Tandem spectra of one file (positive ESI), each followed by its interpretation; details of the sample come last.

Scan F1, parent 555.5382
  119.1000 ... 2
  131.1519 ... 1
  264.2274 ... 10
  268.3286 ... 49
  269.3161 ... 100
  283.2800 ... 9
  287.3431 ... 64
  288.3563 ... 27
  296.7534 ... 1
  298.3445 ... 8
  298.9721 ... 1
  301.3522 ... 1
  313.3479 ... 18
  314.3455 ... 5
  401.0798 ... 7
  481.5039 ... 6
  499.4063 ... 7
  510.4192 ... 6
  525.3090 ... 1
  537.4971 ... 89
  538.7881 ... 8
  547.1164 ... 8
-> Tentative composition C35H71O4+. This ion alone may not settle the call. Some main peaks are unassigned, so the spectrum may be mixed. RT = 24.4 min

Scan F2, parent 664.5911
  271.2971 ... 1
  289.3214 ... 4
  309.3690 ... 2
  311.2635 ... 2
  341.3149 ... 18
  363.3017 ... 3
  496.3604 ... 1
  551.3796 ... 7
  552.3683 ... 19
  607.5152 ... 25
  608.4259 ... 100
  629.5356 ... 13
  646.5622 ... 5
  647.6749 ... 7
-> Tentative composition C41H78NO5+. This scan alone may not settle the call. Some main peaks are unassigned, so the spectrum may be mixed. RT = 24.3 min

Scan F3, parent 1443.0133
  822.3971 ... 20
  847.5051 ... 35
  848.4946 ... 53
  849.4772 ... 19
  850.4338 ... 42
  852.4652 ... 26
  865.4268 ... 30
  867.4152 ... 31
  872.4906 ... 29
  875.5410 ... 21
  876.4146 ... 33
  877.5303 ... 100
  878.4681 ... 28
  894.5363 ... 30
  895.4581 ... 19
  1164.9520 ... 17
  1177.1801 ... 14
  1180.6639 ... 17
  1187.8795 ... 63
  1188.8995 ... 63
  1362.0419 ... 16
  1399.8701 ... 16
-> Tentative composition C79H146NO17P2+. Some main peaks are unassigned, so the spectrum may be mixed. RT = 24.8 min

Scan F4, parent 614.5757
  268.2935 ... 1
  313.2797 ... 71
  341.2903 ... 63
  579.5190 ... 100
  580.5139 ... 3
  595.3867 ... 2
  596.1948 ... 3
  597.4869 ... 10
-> Tentative composition C37H76NO5+. This scan alone may not settle the call. RT = 24.4 min

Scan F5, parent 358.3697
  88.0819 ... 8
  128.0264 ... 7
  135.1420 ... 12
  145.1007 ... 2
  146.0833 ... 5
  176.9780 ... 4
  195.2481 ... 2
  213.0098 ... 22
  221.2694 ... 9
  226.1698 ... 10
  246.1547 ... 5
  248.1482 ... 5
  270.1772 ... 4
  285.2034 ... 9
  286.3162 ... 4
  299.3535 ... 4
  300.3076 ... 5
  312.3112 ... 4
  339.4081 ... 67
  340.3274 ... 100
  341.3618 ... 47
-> Tentative composition C22H48NO2+. RT = 24.8 min

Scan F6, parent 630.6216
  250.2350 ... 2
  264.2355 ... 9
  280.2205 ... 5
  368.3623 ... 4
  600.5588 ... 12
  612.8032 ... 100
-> Ion formula C42H80NO2+; adduct and structure open. This scan alone may not settle the call. Some main peaks are unassigned, so the spectrum may be mixed. RT = 24.8 min

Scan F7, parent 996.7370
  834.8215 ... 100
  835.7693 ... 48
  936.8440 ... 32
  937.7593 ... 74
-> Tentative composition C54H103NNaO13+. This scan alone may not settle the call. RT = 24.2 min

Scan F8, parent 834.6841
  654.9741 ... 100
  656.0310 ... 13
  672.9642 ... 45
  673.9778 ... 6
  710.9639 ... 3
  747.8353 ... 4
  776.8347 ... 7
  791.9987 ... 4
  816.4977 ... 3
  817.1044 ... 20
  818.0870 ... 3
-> Tentative composition C48H93NNaO8+. This ion alone may not settle the call. RT = 24.6 min

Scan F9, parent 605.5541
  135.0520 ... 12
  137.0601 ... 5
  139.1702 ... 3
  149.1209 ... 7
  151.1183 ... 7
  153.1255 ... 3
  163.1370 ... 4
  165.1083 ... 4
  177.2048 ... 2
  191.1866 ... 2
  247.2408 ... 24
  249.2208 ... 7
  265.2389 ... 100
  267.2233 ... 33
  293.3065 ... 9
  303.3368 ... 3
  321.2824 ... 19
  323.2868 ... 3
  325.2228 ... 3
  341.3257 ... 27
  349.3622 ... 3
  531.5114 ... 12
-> Tentative composition C39H73O4+. Some main peaks are unassigned, so the spectrum may be mixed. RT = 24.5 min

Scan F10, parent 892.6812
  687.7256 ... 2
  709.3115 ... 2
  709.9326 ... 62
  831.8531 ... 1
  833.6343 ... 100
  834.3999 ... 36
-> Likely formula C50H96NO8P ([M+Na]+, ion C50H96NNaO8P+). Likely class: Glycerophospholipids. This scan alone may not settle the call. RT = 24.4 min.
Fragment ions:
833.6343 C47H89NNaO7P+•

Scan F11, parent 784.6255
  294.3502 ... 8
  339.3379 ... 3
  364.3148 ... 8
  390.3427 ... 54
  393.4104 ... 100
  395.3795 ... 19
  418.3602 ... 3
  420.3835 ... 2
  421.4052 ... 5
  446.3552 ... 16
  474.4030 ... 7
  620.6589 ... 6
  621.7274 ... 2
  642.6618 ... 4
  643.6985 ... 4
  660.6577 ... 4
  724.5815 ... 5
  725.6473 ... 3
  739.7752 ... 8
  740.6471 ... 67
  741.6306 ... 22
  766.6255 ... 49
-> Likely the lipid PE 40:1 (C45H88NO8P, [M+H-H2O]+). RT = 24.3 min.
Fragment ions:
421.4052 C28H53O2+
393.4104 C27H53O+

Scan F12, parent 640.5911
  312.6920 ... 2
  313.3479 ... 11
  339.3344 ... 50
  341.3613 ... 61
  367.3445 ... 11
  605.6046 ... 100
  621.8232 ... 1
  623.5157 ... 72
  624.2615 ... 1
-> Tentative composition C39H78NO5+. This scan alone may not settle the call. Some main peaks are unassigned, so the spectrum may be mixed. RT = 24.4 min

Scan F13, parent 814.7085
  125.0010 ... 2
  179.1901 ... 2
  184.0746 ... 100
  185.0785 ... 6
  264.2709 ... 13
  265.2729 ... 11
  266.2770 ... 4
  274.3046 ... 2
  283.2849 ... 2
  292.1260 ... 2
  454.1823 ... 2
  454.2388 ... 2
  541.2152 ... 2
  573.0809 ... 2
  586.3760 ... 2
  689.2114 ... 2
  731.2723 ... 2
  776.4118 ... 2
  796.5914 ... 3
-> A weak lead: CerP 48:1;O2, C48H96NO6P, [M+H]+. RT = 24.7 min.
Fragment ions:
264.2709 C18H34N+
184.0746 C5H15NO4P+

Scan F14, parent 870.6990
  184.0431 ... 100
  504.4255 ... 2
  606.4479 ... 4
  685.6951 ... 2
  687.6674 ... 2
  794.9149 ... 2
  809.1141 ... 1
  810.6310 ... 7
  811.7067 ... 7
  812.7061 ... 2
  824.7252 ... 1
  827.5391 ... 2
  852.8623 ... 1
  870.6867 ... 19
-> Tentative composition C50H97NO8P+. This scan alone may not settle the call. RT = 24.5 min

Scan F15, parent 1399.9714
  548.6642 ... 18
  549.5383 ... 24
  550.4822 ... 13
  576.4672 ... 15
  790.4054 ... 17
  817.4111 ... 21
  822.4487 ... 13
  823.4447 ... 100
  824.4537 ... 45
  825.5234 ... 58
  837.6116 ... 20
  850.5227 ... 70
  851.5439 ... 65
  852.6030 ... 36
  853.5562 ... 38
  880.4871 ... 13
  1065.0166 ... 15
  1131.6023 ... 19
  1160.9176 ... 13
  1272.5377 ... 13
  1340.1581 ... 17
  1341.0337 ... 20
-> Tentative composition C77H141O17P2+. This ion alone may not settle the call. Some main peaks are unassigned, so the spectrum may be mixed. RT = 24.8 min

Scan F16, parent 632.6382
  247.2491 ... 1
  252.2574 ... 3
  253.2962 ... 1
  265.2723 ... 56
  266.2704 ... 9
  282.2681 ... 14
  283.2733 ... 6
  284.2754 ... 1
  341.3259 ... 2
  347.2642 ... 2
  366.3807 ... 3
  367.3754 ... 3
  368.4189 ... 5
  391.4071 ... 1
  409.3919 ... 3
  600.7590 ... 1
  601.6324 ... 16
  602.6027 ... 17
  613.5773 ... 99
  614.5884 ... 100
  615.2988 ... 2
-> Ion formula C42H82NO2+; adduct and structure open. This scan alone may not settle the call. Some main peaks are unassigned, so the spectrum may be mixed. RT = 24.7 min

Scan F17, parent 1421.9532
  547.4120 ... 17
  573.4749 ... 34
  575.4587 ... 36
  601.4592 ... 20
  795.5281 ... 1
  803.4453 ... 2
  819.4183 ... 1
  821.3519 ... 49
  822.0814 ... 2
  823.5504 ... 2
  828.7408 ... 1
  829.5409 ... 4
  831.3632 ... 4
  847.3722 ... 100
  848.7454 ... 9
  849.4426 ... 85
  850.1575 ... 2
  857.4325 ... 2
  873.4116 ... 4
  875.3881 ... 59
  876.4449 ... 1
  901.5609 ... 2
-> Tentative composition C77H140NaO17P2+. This ion alone may not settle the call. Some main peaks are unassigned, so the spectrum may be mixed. RT = 24.7 min

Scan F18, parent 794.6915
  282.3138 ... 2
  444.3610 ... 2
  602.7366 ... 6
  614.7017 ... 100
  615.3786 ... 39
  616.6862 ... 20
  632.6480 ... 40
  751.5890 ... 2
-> Ion formula C48H92NO7+; adduct and structure open. This scan alone may not settle the call. Some main peaks are unassigned, so the spectrum may be mixed. RT = 24.6 min

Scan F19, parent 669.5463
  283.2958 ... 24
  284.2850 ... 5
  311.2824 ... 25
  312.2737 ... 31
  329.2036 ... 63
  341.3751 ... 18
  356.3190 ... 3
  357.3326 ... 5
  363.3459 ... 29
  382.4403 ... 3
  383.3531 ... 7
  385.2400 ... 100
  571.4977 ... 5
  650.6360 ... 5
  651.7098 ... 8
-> Tentative composition C41H74NaO5+. This ion alone may not settle the call. RT = 24.3 min

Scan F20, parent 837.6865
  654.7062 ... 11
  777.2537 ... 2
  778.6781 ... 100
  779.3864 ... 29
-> Likely formula C47H95N2O6P ([M+Na]+, ion C47H95N2NaO6P+). This scan alone may not settle the call. RT = 24.4 min.
Fragment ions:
778.6781 C47H91N2O4P+•

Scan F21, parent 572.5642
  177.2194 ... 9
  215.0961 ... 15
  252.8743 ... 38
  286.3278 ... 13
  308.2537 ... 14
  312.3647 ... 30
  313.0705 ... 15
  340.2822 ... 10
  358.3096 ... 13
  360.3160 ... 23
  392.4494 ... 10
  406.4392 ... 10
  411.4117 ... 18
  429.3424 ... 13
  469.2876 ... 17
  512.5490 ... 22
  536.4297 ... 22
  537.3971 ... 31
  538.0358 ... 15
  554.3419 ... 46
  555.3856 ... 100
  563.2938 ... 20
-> Tentative composition C35H74NO4+. This scan alone may not settle the call. RT = 24.6 min

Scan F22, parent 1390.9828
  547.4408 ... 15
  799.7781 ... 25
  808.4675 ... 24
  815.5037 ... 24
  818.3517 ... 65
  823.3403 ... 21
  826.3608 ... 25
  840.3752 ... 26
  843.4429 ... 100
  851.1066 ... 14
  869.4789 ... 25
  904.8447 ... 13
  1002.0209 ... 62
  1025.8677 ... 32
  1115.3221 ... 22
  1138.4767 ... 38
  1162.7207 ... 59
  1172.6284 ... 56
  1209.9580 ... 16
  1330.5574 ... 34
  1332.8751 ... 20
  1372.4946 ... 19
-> Tentative composition C75H142NO17P2+. This scan alone may not settle the call. RT = 24.6 min

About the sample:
Sample origin: Homo sapiens
Mass spectrometer: LTQ Orbitrap Velos
Preparation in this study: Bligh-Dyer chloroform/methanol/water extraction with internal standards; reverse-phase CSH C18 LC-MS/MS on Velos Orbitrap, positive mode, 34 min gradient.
Strain: HEK293T
Material: cells
Time: 48 h
Treatment: viral protein orf8 plasmid
Data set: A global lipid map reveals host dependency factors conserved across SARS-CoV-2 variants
